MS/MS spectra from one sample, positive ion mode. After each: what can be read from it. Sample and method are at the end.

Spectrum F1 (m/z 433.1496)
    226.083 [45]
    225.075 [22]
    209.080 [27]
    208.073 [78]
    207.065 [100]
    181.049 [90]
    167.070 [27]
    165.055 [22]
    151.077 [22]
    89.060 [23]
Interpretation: C22H25O9+; most likely C22H24O9 as [M+H]+. No structure assigned. Confidence 0.80. Retention time: 3.3 min.
Assigned peaks: 89.060: C4H9O2+; 165.055: C9H9O3+; 167.070: C9H11O3+; 181.049: C9H9O4+; 207.065: C11H11O4+; 209.080: C11H13O4+; 225.075: C11H13O5+
Structure candidates for C22H24O9 [M+H]+, most likely first: 12% COc1cc(C(C)=O)ccc1OC(CO)C(=O)c1cc(OC)c(OC(C)=O)c(OC)c1; 11% COc1cc(C(=O)C(CO)Oc2c(OC)cc(C=CC=O)cc2OC)cc(OC)c1O (in silico); 77% not listed

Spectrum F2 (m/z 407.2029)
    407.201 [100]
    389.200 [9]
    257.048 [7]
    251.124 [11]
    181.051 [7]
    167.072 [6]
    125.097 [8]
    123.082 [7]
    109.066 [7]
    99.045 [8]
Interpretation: C20H32NaO7+; most likely C20H32O7 as [M+Na]+. No structure assigned. A better scan would help confirm this. Confidence 0.83. Retention time: 3.1 min.
Assigned peaks: 99.045: C5H7O2+; 109.066: C7H9O+; 125.097: C8H13O+; 251.124: C12H20NaO4+; 407.201: precursor

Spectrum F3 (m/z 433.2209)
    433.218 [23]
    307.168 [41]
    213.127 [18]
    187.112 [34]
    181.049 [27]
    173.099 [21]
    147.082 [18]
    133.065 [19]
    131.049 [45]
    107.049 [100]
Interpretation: C24H33O7+; most likely C24H32O7 as [M+H]+. No structure assigned. Confidence 0.78. Retention time: 3.2 min.
Assigned peaks: 107.049: C7H7O+; 131.049: C9H7O+; 133.065: C9H9O+; 181.049: C9H9O4+; 187.112: C13H15O+; 213.127: C15H17O+; 307.168: C21H23O2+; 433.218: precursor

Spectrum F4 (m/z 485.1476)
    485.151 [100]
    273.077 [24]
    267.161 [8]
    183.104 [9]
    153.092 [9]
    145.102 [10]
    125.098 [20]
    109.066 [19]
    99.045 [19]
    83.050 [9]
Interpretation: By mass alone: 145.102 C11H13+, 109.066 C7H9O+, 99.045 C5H7O2+. Retention time: 3.3 min.

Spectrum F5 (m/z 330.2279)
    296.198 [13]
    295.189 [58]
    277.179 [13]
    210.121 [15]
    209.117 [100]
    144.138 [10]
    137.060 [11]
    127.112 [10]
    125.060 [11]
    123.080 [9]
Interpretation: C17H32NO5+; most likely C17H28O5 as [M+NH4]+. No structure assigned. Much of the strong signal is not assigned to this ion. Retention time: 3.4 min.

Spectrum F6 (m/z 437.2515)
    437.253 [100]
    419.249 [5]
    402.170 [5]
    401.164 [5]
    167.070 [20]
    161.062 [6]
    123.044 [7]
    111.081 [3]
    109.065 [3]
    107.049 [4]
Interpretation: Tentative composition C22H38NaO7+. The call may need more than this one scan. Confidence 0.61. Retention time: 3.3 min.
Assigned peaks: 107.049: C7H7O+; 109.065: C7H9O+; 111.081: C7H11O+; 123.044: C7H7O2+; 167.070: C9H11O3+; 437.253: precursor

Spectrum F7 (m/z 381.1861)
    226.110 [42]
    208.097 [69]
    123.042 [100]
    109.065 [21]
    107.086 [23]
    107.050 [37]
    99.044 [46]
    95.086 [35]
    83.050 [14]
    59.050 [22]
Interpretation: By mass alone: 107.086 C8H11+, 107.050 C7H7O+, 95.086 C7H11+, 59.050 C3H7O+. Retention time: 3.3 min.

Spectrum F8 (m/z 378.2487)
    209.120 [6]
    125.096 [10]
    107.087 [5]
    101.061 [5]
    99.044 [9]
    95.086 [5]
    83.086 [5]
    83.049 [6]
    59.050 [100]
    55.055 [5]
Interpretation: C18H36NO7+; most likely C18H32O7 as [M+NH4]+. No structure assigned. Confidence 0.77. Retention time: 3.2 min.
Assigned peaks: 55.055: C4H7+; 59.050: C3H7O+; 83.049: C5H7O+; 83.086: C6H11+; 95.086: C7H11+; 99.044: C5H7O2+; 101.061: C5H9O2+; 107.087: C8H11+; 125.096: C8H13O+

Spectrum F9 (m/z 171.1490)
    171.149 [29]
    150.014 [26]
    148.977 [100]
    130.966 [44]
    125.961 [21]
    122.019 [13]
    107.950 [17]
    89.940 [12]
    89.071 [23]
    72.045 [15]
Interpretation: Tentative composition C9H19N2O+. Much of the strong signal is not assigned to this ion. Retention time: 3.3 min.

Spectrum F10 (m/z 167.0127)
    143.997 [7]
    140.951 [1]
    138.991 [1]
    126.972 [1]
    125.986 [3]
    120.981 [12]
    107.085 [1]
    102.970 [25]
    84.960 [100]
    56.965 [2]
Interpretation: Likely inorganic or metal-containing ion. Confidence 0.80. Retention time: 3.1 min.

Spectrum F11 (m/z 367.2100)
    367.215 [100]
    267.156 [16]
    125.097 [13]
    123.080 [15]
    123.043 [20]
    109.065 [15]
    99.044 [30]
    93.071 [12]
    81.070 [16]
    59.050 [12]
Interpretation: C20H31O6+; most likely C20H30O6 as [M+H]+. No structure assigned. A better scan would help confirm this. Confidence 0.77. Retention time: 3.4 min.
Assigned peaks: 59.050: C3H7O+; 81.070: C6H9+; 93.071: C7H9+; 99.044: C5H7O2+; 109.065: C7H9O+; 123.043: C7H7O2+; 123.080: C8H11O+; 367.215: precursor

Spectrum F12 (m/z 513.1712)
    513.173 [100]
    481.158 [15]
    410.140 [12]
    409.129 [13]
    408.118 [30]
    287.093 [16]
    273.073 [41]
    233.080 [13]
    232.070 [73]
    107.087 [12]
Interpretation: Likely metal adduct ion. Confidence 0.50. Retention time: 3.2 min.

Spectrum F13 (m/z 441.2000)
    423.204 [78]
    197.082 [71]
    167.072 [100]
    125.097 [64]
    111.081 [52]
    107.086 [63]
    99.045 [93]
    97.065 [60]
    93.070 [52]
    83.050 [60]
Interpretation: [M+H]+ of C24H28N2O6; a weak lead is Diferuloyl putrescine, COc1cc(C=CC(=O)NCCCCNC(=O)C=Cc2ccc(O)c(OC)c2)ccc1O or something close to it. A better scan would help confirm this. Confidence 0.64. Retention time: 3.2 min.
Assigned peaks: 83.050: C5H7O+; 93.070: C7H9+; 97.065: C6H9O+; 99.045: C5H7O2+; 107.086: C8H11+; 111.081: C7H11O+; 125.097: C8H13O+; 197.082: C10H13O4+
Structure candidates for C24H28N2O6 [M+H]+, most likely first: 27% Diferuloyl putrescine, COc1cc(C=CC(=O)NCCCCNC(=O)C=Cc2ccc(O)c(OC)c2)ccc1O; 5% COc1ccc(C=CC(=O)NCCCCNC(=O)C=Cc2ccc(OC)c(O)c2)cc1O; 68% not listed

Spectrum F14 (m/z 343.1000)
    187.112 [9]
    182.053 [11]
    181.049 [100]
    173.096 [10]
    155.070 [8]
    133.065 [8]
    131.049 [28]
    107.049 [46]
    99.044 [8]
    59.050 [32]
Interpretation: C15H19O9+; most likely C15H20O10 as [M+H-H2O]+. No structure assigned. A better scan would help confirm this. Confidence 0.72. Retention time: 3.2 min.
Assigned peaks: 59.050: C3H7O+; 99.044: C5H7O2+; 107.049: C7H7O+; 131.049: C9H7O+; 133.065: C9H9O+; 155.070: C8H11O3+; 173.096: C12H13O+; 181.049: C9H9O4+; 187.112: C13H15O+
Structure candidates for C15H20O10 [M+H-H2O]+, most likely first: 23% COc1cc(C(=O)OCC2OC(O)C(O)C(O)C2O)cc(OC)c1O; 5% Benzoic acid + 1O, 2MeO, O-Hex, COc1cc(C(=O)OC2OC(CO)C(O)C(O)C2O)cc(OC)c1O; 3% Glucosyringic acid, COc1cc(C(=O)O)cc(OC)c1OC1OC(CO)C(O)C(O)C1O; 69% not listed

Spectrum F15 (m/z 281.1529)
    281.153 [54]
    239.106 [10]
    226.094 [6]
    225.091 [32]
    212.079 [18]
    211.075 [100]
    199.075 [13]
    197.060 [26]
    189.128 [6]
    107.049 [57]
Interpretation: C19H21O2+; most likely C19H20O2 as [M+H]+. No structure assigned. Confidence 0.79. Retention time: 3.2 min.
Assigned peaks: 107.049: C7H7O+; 189.128: C13H17O+ loss of C6H4O; 197.060: C13H9O2+ loss of C6H12; 199.075: C13H11O2+ loss of C6H10; 211.075: C14H11O2+ loss of C5H10; 225.091: C15H13O2+ loss of C4H8; 239.106: C16H15O2+ loss of C3H6; 281.153: precursor
Structure candidates for C19H20O2 [M+H]+, most likely first: 7% Oc1ccc2cc1-c1cc(ccc1O)CCCC=CCC2 (in silico); 4% Oc1ccc2cc1Oc1ccc(cc1)CCCC=CCC2; 89% not listed

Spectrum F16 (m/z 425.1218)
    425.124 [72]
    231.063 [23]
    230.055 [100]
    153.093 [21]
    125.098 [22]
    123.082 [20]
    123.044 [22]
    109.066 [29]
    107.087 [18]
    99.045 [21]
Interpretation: By mass alone: 109.066 C7H9O+, 107.087 C8H11+, 99.045 C5H7O2+. Retention time: 3.3 min.

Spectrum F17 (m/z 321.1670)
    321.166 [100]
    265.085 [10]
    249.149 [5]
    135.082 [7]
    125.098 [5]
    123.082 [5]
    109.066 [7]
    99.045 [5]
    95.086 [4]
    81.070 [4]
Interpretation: C16H26NaO5+; most likely C16H26O5 as [M+Na]+. No structure assigned. Confidence 0.75. Retention time: 3.4 min.
Assigned peaks: 81.070: C6H9+; 95.086: C7H11+; 99.045: C5H7O2+; 109.066: C7H9O+; 123.082: C8H11O+; 249.149: C15H21O3+ loss of CH5NaO2; 321.166: precursor

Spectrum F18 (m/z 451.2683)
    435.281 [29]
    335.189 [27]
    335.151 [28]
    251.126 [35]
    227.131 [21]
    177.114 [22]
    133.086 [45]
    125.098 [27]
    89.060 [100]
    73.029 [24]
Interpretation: By mass alone: 89.060 C4H9O2+, 73.029 C3H5O2+. Commonly read as 89.060 (polyethylene glycol unit), though other structures fit. Retention time: 3.3 min.

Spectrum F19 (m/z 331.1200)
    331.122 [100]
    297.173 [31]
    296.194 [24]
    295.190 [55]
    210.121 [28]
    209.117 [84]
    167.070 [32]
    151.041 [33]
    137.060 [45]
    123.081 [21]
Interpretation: Unknown. Retention time: 3.3 min.

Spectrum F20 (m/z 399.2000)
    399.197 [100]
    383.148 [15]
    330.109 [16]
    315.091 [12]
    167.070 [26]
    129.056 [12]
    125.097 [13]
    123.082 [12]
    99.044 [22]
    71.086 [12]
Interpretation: Tentative composition C18H32NaO8+. Retention time: 3.2 min.
Assigned peaks: 71.086: C5H11+; 99.044: C5H7O2+; 123.082: C8H11O+; 125.097: C8H13O+; 129.056: C6H9O3+; 167.070: C9H11O3+; 399.197: precursor

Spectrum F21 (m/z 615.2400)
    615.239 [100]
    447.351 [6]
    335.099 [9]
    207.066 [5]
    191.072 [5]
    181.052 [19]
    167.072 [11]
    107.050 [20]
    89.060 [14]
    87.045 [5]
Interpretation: Composition C30H40NaO12+; not identified further. A better scan would help confirm this. Retention time: 3.2 min.

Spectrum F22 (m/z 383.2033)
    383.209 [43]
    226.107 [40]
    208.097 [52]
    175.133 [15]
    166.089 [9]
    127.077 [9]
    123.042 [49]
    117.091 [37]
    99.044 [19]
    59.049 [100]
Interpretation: C18H32NaO7+; most likely C18H32O7 as [M+Na]+. No structure assigned. Another ion of the same compound would help confirm this. Confidence 0.77. Retention time: 3.3 min.
Assigned peaks: 59.049: C3H7O+; 99.044: C5H7O2+; 117.091: C6H13O2+; 123.042: C5H8NaO2+; 175.133: C9H19O3+

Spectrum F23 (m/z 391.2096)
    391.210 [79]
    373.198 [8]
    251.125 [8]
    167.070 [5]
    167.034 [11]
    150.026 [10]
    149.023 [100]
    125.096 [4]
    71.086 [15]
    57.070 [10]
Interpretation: Tentative composition C20H32NaO6+. Confidence 0.67. Retention time: 3.2 min.
Assigned peaks: 57.070: C4H9+; 71.086: C5H11+; 125.096: C8H13O+; 149.023: C8H5O3+; 167.034: C8H7O4+; 167.070: C9H11O3+; 251.125: C12H20NaO4+; 373.198: C20H30NaO5+ loss of H2O; 391.210: precursor

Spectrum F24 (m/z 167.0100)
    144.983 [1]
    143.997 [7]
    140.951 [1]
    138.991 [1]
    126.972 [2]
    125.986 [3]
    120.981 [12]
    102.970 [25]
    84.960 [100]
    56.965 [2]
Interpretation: Probably not a sample metabolite as such: calcium adduct ion, CaC3H8N2O2Na+. Confidence 0.86. Retention time: 3.3 min.

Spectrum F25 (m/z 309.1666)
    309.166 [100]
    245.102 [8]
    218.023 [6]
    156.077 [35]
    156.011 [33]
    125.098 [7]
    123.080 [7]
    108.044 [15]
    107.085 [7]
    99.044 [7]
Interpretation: By mass alone: 107.085 C8H11+. Retention time: 3.1 min.

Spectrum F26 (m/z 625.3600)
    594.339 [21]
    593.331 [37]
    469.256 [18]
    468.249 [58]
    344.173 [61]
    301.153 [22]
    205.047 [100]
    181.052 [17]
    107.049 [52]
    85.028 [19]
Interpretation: C34H49N4O7+; most likely C34H48N4O7 as [M+H]+. No structure assigned. A better scan would help confirm this. Confidence 0.90. Retention time: 3.2 min.
Assigned peaks: 85.028: C4H5O2+; 107.049: C7H7O+; 301.153: C17H21N2O3+; 468.249: C26H34N3O5+; 469.256: C28H37O6+; 593.331: C33H45N4O6+ loss of CH4O

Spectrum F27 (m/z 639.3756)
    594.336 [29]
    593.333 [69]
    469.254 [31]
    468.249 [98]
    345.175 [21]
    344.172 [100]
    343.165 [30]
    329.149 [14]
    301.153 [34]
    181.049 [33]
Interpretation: Tentative composition C35H51N4O7+. Confidence 0.77. Retention time: 3.3 min.
Assigned peaks: 329.149: C18H21N2O4+; 343.165: C19H23N2O4+; 468.249: C26H34N3O5+; 593.333: C33H45N4O6+ loss of C2H6O

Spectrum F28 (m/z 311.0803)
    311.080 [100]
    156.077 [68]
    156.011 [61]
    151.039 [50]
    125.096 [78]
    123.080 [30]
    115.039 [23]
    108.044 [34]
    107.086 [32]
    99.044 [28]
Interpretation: [M+H]+ of C12H14N4O4S; a weak lead is Sulfadimethoxine, COc1cc(NS(=O)(=O)c2ccc(N)cc2)nc(OC)n1 or something close to it. Likely class: Benzene and substituted derivatives. Confidence 0.69. Retention time: 3.2 min.
Assigned peaks: 99.044: C5H7O2+; 107.086: C8H11+; 108.044: C6H6NO+; 115.039: C5H7O3+; 123.080: C8H11O+; 125.096: C8H13O+; 151.039: C8H7O3+; 156.011: C6H6NO2S+; 156.077: C6H10N3O2+; 311.080: precursor
Structure candidates for C12H14N4O4S [M+H]+, most likely first: 18% Sulfadimethoxine, COc1cc(NS(=O)(=O)c2ccc(N)cc2)nc(OC)n1; 8% Sulfadoxine, COc1ncnc(NS(=O)(=O)c2ccc(N)cc2)c1OC; 6% sulphamoprine, COc1cc(OC)nc(NS(=O)(=O)c2ccc(N)cc2)n1; 68% not listed

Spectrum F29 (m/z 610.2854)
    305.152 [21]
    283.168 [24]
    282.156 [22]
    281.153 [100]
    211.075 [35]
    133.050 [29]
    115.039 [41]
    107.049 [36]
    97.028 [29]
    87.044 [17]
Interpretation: [M+NH4]+ of C30H40O12; a weak lead is Aceroside III, OCC1(O)COC(OCC2OC(OC3CCCCc4ccc(O)c(c4)Oc4ccc(cc4)CC3)C(O)C(O)C2O)C1O or something close to it. Confidence 0.52. Retention time: 3.2 min.
Assigned peaks: 87.044: C4H7O2+; 97.028: C5H5O2+; 107.049: C7H7O+; 115.039: C5H7O3+; 133.050: C5H9O4+; 211.075: C14H11O2+; 281.153: C19H21O2+; 283.168: C19H23O2+; 305.152: C21H21O2+
Structure candidates for C30H40O12 [M+NH4]+, most likely first: 34% Aceroside III, OCC1(O)COC(OCC2OC(OC3CCCCc4ccc(O)c(c4)Oc4ccc(cc4)CC3)C(O)C(O)C2O)C1O; 13% OCC1(O)COC(OCC2OC(OC3CCCCc4ccc(O)c(c4)Oc4cccc(c4)CC3)C(O)C(O)C2O)C1O; 53% not listed

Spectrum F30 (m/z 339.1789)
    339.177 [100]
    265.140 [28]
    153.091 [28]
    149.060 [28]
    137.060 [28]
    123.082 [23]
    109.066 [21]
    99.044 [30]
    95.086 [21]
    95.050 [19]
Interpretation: By mass alone: 123.082 C8H11O+, 109.066 C7H9O+, 95.086 C7H11+, 95.050 C6H7O+. Retention time: 3.2 min.

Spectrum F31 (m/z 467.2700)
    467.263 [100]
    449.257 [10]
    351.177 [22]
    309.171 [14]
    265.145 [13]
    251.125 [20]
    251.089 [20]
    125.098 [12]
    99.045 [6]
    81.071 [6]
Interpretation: Candidate ion formulas, none certain: C22H40N2NaO7+ (score 0.20, explains 89%). Mass differences fit H2O to 449.257. By mass alone: 81.071 C6H9+. Retention time: 3.2 min.

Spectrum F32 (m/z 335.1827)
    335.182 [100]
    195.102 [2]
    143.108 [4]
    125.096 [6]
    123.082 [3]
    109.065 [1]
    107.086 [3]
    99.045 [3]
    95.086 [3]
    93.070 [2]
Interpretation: C17H28NaO5+; most likely C17H28O5 as [M+Na]+. No structure assigned. A better scan would help confirm this. Confidence 0.74. Retention time: 3.3 min.
Assigned peaks: 93.070: C7H9+; 95.086: C7H11+; 99.045: C5H7O2+; 107.086: C8H11+; 109.065: C7H9O+; 123.082: C8H11O+; 125.096: C8H13O+; 195.102: C11H15O3+; 335.182: precursor

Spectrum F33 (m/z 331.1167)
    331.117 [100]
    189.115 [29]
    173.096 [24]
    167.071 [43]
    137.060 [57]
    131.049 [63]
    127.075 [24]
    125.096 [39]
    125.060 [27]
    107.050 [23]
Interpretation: Tentative composition C18H19O6+. A better scan would help confirm this. Confidence 0.75. Retention time: 3.2 min.
Assigned peaks: 107.050: C7H7O+; 125.060: C7H9O2+; 125.096: C8H13O+; 127.075: C7H11O2+; 131.049: C9H7O+; 137.060: C8H9O2+; 167.071: C9H11O3+; 173.096: C12H13O+; 331.117: precursor

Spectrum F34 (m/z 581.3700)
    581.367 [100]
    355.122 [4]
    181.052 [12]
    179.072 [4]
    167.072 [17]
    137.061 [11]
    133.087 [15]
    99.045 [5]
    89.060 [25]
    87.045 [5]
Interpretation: By mass alone: 89.060 C4H9O2+, 87.045 C4H7O2+. Commonly read as 89.060 (polyethylene glycol unit), though other structures fit. Retention time: 3.3 min.

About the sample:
Organism or sample type: Homo sapiens
Mass spectrometer: Q Exactive
Preparation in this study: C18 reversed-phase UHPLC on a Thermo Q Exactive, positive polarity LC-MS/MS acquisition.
Material: feces
Method: C18 RP-UHPLC, positive mode, Q Exactive
Study: ONR HumanStudy
